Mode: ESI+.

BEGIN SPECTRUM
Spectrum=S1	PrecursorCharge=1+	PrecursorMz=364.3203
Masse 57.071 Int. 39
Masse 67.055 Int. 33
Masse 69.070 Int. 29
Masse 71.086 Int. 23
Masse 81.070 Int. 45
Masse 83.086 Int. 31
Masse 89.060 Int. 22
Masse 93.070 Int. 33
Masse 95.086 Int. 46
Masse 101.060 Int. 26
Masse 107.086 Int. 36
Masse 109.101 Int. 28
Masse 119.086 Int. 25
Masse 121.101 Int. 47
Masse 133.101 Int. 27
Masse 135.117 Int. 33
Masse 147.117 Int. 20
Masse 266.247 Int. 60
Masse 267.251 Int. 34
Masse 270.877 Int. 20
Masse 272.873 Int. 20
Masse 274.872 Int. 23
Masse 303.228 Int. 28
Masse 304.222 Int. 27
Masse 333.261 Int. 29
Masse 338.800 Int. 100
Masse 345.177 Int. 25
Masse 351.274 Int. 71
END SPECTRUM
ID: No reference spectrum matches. No confident formula. Low-mass fragments fit 147.117 C11H15+, 135.117 C10H15+, 133.101 C10H13+, 121.101 C9H13+, 119.086 C9H11+, 109.101 C8H13+, 107.086 C8H11+, 101.060 C5H9O2+, 95.086 C7H11+, 93.070 C7H9+, 89.060 C4H9O2+, 83.086 C6H11+, 81.070 C6H9+, 71.086 C5H11+, 69.070 C5H9+, 67.055 C5H7+, 57.071 C4H9+. Often a marker: 89.060 (polyethylene glycol unit); isomers are possible. RT = 41.1 min

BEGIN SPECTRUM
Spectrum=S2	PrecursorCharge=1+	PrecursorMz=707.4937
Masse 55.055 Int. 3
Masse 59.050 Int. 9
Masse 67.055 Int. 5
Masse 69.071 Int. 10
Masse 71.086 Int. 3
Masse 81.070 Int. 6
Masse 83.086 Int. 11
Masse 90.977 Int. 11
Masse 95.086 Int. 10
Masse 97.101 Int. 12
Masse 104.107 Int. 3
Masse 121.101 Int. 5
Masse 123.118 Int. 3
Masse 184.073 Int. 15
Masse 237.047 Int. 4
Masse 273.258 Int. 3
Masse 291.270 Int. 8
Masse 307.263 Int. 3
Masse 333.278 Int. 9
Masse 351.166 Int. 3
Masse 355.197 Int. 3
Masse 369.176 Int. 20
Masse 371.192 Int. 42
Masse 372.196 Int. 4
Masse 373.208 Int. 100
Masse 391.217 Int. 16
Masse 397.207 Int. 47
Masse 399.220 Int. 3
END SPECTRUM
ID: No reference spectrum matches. No confident formula. Low-mass fragments fit 121.101 C9H13+, 97.101 C7H13+, 95.086 C7H11+, 83.086 C6H11+, 81.070 C6H9+, 69.071 C5H9+, 67.055 C5H7+, 59.050 C3H7O+. RT = 41.1 min

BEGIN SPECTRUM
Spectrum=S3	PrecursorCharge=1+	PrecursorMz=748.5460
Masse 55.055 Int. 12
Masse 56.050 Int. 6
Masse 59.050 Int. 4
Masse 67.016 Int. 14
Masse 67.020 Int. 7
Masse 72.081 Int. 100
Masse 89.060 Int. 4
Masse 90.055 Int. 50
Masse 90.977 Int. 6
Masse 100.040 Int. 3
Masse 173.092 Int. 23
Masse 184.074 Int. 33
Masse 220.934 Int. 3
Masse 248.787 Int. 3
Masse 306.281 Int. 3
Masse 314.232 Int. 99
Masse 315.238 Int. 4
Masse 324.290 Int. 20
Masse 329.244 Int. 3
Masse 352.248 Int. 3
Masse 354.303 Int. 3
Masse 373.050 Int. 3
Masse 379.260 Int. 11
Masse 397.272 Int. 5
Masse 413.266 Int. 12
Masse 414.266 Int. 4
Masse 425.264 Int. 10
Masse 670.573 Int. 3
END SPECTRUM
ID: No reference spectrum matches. No confident formula. Low-mass fragments fit 173.092 C7H13N2O3+, 90.055 C3H8NO2+, 72.081 C4H10N+, 56.050 C3H6N+, 55.055 C4H7+. RT = 41.1 min

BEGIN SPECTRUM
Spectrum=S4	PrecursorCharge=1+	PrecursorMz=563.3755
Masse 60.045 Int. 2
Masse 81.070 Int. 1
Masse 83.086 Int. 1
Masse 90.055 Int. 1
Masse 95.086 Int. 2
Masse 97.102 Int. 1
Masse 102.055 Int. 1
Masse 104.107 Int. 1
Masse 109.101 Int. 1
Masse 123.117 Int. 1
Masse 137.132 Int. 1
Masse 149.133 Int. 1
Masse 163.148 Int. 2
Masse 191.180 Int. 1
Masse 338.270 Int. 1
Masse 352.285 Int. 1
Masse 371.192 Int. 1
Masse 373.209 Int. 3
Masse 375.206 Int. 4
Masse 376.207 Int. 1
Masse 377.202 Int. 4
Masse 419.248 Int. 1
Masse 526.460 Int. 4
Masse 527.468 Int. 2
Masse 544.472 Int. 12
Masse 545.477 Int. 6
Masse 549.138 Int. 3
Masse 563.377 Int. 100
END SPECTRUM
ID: The ion is C27H56NaO10+. This ion alone may not settle the call. RT = 41.1 min

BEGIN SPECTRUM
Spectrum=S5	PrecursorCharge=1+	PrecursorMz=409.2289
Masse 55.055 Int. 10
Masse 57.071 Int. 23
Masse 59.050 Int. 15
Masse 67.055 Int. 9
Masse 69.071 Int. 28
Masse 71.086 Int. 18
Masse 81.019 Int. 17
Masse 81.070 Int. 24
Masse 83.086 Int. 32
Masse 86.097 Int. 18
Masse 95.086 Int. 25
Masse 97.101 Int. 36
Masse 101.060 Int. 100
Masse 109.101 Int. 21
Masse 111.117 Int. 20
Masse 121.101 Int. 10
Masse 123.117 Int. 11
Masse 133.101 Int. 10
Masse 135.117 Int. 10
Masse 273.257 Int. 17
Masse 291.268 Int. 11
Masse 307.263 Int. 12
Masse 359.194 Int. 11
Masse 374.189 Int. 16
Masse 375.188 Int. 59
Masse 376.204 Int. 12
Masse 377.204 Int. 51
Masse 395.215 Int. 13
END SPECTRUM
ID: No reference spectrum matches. Ranked ion formulas (unconfirmed): C16H33N4O8+ (85% of fragment height). Precursor loses CH4O to 377.204. Low-mass fragments fit 135.117 C10H15+, 133.101 C10H13+, 123.117 C9H15+, 121.101 C9H13+, 111.117 C8H15+, 109.101 C8H13+, 101.060 C5H9O2+, 97.101 C7H13+, 95.086 C7H11+, 86.097 C5H12N+, 83.086 C6H11+, 81.070 C6H9+, 71.086 C5H11+, 69.071 C5H9+, 67.055 C5H7+, 59.050 C3H7O+, 57.071 C4H9+, 55.055 C4H7+. RT = 41.1 min

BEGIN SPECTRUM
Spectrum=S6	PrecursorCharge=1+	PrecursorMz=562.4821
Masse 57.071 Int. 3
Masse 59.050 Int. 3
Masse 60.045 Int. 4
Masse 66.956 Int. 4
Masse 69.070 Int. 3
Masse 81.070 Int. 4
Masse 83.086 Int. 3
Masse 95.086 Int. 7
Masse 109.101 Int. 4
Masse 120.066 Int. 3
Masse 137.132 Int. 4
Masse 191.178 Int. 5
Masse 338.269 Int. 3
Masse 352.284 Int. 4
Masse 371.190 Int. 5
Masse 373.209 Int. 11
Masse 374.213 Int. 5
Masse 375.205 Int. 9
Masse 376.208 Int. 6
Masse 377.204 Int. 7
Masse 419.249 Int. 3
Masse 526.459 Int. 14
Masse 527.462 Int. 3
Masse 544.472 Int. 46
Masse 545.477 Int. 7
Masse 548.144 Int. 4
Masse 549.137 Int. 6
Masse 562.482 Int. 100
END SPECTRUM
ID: C35H64NO4+; most likely C35H63NO4 as [M+H]+. No structure assigned. RT = 41.1 min

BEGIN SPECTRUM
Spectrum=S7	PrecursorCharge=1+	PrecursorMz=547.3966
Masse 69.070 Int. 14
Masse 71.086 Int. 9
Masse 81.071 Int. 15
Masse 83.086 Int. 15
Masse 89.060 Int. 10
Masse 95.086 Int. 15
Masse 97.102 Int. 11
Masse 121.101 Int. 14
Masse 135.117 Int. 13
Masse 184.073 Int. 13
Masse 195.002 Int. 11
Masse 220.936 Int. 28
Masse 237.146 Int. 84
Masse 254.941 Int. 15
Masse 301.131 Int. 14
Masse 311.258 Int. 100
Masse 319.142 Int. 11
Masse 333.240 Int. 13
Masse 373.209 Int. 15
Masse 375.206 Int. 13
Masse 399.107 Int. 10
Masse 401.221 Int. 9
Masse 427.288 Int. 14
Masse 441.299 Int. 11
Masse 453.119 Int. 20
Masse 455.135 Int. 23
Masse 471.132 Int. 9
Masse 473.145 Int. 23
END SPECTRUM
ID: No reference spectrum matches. No confident formula. Low-mass fragments fit 135.117 C10H15+, 121.101 C9H13+, 97.102 C7H13+, 95.086 C7H11+, 89.060 C4H9O2+, 83.086 C6H11+, 81.071 C6H9+, 71.086 C5H11+, 69.070 C5H9+. RT = 41.1 min

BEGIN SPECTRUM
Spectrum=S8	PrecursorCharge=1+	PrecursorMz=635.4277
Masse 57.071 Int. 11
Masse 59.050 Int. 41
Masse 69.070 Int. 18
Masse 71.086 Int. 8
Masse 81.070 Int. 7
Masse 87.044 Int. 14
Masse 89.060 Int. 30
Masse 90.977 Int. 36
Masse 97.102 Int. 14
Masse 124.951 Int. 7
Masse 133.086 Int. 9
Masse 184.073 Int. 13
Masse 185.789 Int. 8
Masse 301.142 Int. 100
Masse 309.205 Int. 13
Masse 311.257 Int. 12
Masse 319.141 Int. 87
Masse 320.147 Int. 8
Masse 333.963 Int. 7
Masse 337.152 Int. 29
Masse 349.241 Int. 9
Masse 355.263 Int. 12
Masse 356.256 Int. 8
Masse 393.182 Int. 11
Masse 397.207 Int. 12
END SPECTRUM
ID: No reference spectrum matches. No confident formula. Low-mass fragments fit 97.102 C7H13+, 89.060 C4H9O2+, 87.044 C4H7O2+, 81.070 C6H9+, 71.086 C5H11+, 69.070 C5H9+, 59.050 C3H7O+, 57.071 C4H9+. Often a marker: 89.060 (polyethylene glycol unit); isomers are possible. RT = 41.1 min

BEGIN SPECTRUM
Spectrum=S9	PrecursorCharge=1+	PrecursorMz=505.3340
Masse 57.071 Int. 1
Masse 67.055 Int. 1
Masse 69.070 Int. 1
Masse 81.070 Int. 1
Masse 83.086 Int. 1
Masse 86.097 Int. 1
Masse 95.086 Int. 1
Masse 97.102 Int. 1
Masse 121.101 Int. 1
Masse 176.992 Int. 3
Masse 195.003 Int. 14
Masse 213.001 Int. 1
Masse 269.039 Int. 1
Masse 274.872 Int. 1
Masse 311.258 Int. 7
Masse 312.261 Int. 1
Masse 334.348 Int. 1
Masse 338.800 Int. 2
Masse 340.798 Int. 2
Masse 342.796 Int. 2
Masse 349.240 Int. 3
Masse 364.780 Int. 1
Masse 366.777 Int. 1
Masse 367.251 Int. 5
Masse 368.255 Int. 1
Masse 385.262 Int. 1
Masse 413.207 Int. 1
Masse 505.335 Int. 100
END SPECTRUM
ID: The ion is C24H50NaO9+. This ion alone may not settle the call. RT = 41.1 min

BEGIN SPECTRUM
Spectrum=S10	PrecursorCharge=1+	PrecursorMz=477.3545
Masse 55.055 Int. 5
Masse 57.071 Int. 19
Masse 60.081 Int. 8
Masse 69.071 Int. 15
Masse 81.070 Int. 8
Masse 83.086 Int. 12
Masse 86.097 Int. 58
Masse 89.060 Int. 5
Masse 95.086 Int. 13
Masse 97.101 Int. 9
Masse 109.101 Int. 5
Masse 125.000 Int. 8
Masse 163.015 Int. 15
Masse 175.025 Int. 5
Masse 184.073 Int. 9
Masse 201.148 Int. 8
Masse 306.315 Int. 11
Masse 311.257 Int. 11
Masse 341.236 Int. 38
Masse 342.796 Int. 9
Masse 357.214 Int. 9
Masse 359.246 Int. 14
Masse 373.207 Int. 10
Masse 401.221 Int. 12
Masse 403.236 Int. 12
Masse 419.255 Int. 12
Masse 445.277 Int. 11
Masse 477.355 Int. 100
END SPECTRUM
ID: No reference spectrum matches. No confident formula. Low-mass fragments fit 109.101 C8H13+, 97.101 C7H13+, 95.086 C7H11+, 89.060 C4H9O2+, 86.097 C5H12N+, 83.086 C6H11+, 81.070 C6H9+, 69.071 C5H9+, 60.081 C3H10N+, 57.071 C4H9+, 55.055 C4H7+. RT = 41.2 min

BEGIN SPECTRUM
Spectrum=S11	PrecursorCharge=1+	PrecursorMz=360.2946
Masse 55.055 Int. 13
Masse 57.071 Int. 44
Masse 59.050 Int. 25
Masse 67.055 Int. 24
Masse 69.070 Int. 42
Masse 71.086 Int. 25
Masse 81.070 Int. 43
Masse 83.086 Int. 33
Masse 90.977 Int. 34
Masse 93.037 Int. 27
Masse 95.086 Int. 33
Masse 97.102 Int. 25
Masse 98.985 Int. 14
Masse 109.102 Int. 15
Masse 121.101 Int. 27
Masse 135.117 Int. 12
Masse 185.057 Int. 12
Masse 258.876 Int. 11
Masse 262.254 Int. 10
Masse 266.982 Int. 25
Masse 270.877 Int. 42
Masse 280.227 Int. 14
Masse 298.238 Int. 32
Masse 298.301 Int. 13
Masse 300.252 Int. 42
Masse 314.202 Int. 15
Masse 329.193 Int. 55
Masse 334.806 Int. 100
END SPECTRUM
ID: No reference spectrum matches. No confident formula. Low-mass fragments fit 135.117 C10H15+, 121.101 C9H13+, 109.102 C8H13+, 97.102 C7H13+, 95.086 C7H11+, 83.086 C6H11+, 81.070 C6H9+, 71.086 C5H11+, 69.070 C5H9+, 67.055 C5H7+, 59.050 C3H7O+, 57.071 C4H9+, 55.055 C4H7+. RT = 41.2 min

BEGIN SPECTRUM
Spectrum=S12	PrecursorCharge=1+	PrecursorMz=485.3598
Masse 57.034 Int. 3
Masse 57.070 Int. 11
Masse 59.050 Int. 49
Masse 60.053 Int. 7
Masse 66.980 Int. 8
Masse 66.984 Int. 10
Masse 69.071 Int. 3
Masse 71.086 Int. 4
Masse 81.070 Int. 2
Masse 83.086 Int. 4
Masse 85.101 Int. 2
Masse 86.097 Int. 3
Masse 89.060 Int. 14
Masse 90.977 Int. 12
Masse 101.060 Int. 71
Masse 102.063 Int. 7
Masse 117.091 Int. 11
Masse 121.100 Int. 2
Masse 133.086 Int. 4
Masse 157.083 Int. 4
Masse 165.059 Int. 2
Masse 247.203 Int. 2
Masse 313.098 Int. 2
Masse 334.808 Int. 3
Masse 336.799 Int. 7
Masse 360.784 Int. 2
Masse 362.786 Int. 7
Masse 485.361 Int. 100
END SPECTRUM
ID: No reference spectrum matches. Ranked ion formulas (unconfirmed): C29H50NaO4+ (66% of fragment height). Low-mass fragments fit 117.091 C6H13O2+, 101.060 C5H9O2+, 89.060 C4H9O2+, 83.086 C6H11+, 71.086 C5H11+, 59.050 C3H7O+, 57.070 C4H9+. Often a marker: 89.060 (polyethylene glycol unit); isomers are possible. RT = 41.2 min

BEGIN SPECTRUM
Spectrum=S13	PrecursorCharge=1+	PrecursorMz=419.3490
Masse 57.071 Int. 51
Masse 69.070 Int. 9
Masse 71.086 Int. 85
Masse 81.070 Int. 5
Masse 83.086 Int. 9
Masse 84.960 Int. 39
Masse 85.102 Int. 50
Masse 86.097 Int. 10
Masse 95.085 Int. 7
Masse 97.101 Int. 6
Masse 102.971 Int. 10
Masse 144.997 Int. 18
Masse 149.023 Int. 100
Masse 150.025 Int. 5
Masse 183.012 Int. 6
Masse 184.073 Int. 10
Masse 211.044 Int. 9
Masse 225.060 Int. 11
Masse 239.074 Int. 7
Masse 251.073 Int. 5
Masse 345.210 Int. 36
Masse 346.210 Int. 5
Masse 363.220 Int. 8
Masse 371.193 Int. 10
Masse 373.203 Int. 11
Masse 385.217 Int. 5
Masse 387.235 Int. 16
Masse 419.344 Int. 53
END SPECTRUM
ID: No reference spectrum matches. No confident formula. Low-mass fragments fit 97.101 C7H13+, 95.085 C7H11+, 86.097 C5H12N+, 85.102 C6H13+, 83.086 C6H11+, 71.086 C5H11+, 69.070 C5H9+, 57.071 C4H9+. RT = 41.2 min

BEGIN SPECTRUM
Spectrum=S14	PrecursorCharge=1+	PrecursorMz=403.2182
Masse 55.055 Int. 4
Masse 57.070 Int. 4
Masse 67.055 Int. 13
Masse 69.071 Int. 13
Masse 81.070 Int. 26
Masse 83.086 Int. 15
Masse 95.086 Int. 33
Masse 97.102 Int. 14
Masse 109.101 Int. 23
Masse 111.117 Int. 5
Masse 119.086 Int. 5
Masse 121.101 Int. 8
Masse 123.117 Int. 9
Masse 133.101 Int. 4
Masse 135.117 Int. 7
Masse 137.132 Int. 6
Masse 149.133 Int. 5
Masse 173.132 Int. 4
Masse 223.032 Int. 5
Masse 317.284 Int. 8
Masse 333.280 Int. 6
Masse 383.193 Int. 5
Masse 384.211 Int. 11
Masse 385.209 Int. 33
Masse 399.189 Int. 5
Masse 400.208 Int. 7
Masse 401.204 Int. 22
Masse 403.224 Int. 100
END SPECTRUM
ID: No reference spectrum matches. Ranked ion formulas (unconfirmed): C17H31N4O7+ (84% of fragment height). If right, neutral C17H30N4O7, [M+H]+. Assuming C17H31N4O7+: main product ions: 385.209 C17H29N4O6+, 223.032 C4H7N4O7+, 173.132 C13H17+, 149.133 C11H17+, 137.132 C10H17+, 135.117 C10H15+, 133.101 C10H13+, 123.117 C9H15+, 121.101 C9H13+, 119.086 C9H11+, 111.117 C8H15+, 109.101 C8H13+, 97.102 C7H13+, 95.086 C7H11+, 83.086 C6H11+, 81.070 C6H9+, 69.071 C5H9+, 67.055 C5H7+, 57.070 C4H9+, 55.055 C4H7+. Precursor loses H2O to 385.209. RT = 41.2 min

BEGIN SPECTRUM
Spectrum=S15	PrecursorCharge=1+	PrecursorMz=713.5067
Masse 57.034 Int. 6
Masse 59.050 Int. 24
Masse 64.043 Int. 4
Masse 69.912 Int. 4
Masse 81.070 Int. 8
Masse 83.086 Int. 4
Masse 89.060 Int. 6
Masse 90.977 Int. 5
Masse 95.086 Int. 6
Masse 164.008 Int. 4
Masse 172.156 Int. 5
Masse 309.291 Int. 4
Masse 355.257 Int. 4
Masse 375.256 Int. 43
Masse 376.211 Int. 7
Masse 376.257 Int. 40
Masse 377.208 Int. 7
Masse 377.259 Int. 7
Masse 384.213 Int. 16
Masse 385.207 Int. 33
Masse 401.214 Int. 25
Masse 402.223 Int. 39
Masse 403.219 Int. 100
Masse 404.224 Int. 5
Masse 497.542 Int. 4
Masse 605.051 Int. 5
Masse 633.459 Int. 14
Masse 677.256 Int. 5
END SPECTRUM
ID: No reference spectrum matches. No confident formula. Low-mass fragments fit 95.086 C7H11+, 89.060 C4H9O2+, 81.070 C6H9+, 59.050 C3H7O+, 57.034 C3H5O+. RT = 41.3 min

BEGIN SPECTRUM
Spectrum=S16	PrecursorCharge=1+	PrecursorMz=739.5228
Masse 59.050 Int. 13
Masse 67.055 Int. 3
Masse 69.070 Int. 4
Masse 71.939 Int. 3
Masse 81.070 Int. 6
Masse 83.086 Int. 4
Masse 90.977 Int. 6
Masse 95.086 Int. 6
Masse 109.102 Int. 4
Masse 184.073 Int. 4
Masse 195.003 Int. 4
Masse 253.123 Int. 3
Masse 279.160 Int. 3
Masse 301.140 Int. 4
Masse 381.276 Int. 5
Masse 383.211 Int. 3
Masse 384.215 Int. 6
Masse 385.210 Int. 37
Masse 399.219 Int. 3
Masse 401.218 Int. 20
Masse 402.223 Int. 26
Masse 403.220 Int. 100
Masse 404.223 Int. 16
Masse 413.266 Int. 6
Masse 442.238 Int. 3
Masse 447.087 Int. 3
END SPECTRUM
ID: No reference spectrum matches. Ranked ion formulas (unconfirmed): C37H76N2O10P+ (96% of fragment height). Low-mass fragments fit 95.086 C7H11+, 81.070 C6H9+, 59.050 C3H7O+. RT = 41.3 min

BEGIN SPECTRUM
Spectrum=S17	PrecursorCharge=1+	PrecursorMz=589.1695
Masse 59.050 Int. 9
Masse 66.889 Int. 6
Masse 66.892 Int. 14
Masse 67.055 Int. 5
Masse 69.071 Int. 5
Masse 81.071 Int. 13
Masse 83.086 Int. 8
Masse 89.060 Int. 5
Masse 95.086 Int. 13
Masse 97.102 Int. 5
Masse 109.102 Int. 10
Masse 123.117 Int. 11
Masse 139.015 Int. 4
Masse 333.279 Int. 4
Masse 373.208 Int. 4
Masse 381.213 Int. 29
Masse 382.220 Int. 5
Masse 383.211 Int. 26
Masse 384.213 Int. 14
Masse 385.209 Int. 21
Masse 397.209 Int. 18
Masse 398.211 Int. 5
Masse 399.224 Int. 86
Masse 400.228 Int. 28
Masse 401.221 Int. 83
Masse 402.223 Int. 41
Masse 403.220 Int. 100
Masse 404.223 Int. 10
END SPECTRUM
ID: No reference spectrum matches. No confident formula. Low-mass fragments fit 123.117 C9H15+, 109.102 C8H13+, 97.102 C7H13+, 95.086 C7H11+, 83.086 C6H11+, 81.071 C6H9+, 69.071 C5H9+, 59.050 C3H7O+. RT = 41.3 min

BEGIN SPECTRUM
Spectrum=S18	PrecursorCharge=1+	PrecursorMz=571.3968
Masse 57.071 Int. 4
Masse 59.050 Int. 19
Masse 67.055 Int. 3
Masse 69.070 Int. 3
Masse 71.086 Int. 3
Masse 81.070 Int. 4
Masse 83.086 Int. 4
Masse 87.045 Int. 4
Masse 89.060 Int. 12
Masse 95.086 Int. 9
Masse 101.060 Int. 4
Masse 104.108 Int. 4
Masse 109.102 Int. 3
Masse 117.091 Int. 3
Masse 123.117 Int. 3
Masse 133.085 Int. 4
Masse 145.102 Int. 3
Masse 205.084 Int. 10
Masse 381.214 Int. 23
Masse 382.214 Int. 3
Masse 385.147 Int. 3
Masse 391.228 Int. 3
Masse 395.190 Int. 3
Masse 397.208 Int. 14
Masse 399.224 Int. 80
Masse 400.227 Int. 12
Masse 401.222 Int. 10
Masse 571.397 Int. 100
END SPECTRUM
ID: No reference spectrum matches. No confident formula. Low-mass fragments fit 101.060 C5H9O2+, 95.086 C7H11+, 89.060 C4H9O2+, 87.045 C4H7O2+, 83.086 C6H11+, 81.070 C6H9+, 59.050 C3H7O+. Often a marker: 89.060 (polyethylene glycol unit); isomers are possible. RT = 41.3 min

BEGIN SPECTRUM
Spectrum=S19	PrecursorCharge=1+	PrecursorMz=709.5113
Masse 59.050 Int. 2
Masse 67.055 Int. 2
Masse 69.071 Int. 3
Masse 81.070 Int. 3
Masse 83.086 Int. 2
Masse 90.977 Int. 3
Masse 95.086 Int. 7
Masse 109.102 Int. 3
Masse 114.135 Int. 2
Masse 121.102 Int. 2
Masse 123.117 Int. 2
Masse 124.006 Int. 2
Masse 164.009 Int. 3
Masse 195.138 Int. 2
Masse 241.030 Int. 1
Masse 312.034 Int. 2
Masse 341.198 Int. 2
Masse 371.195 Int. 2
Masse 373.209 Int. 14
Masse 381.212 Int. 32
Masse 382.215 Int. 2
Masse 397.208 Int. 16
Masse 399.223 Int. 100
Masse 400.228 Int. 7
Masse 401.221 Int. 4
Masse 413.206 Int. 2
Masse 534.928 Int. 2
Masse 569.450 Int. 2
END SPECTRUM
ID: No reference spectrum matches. Ranked ion formulas (unconfirmed): C38H69N4O8+ (87% of fragment height). Low-mass fragments fit 95.086 C7H11+. RT = 41.4 min

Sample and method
Source: Bathymodiolus azoricus
Mass spectrometer: Q Exactive
Preparation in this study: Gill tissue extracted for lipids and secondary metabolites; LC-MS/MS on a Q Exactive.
Material: gill tissue
Data set: Bathymodiolus comp
Keywords: metabolomics
MassIVE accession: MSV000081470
